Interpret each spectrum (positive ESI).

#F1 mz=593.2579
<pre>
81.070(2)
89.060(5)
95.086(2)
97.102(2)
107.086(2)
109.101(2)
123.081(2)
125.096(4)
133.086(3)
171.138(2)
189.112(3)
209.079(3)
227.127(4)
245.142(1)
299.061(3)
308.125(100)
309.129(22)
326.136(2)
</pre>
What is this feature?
Best ion formula, uncertain: C34H38N2NaO6+. (p = 0.86). Retention time: 282 s.
Peaks:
- m/z 308.125 C17H19NNaO3+

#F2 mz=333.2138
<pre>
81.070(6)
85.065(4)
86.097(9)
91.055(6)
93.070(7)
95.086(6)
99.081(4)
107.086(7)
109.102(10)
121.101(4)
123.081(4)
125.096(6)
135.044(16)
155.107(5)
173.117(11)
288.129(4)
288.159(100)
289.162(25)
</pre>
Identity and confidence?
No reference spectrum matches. No confident formula. By mass alone: 109.102 C8H13+, 107.086 C8H11+, 95.086 C7H11+, 93.070 C7H9+, 91.055 C7H7+, 86.097 C5H12N+, 81.070 C6H9+. Retention time: 278 s.

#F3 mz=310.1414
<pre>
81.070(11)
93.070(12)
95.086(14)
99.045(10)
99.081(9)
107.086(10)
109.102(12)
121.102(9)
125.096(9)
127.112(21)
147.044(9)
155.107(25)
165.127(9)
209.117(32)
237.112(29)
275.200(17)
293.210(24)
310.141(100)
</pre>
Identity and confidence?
Best ion formula, uncertain: C17H21NNaO3+. (p = 0.52). Retention time: 277 s.
Peaks:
- m/z 81.070 C6H9+
- m/z 93.070 C7H9+
- m/z 95.086 C7H11+
- m/z 99.045 C5H7O2+
- m/z 99.081 C6H11O+
- m/z 107.086 C8H11+
- m/z 109.102 C8H13+
- m/z 121.102 C9H13+
- m/z 125.096 C8H13O+
- m/z 127.112 C8H15O+
- m/z 147.044 C9H7O2+
- m/z 155.107 C9H15O2+
- m/z 165.127 C11H17O+
- m/z 209.117 C12H17O3+
- m/z 237.112 C14H16NNaO+•
- m/z 310.141 C17H21NNaO3+ (precursor)

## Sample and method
Listed for the study as a whole: Homo sapiens, environmental samples
Mass spectrometer: Orbitrap (Q-Exactive)
Study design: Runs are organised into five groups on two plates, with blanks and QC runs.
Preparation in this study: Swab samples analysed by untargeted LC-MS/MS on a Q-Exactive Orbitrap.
Material: swab
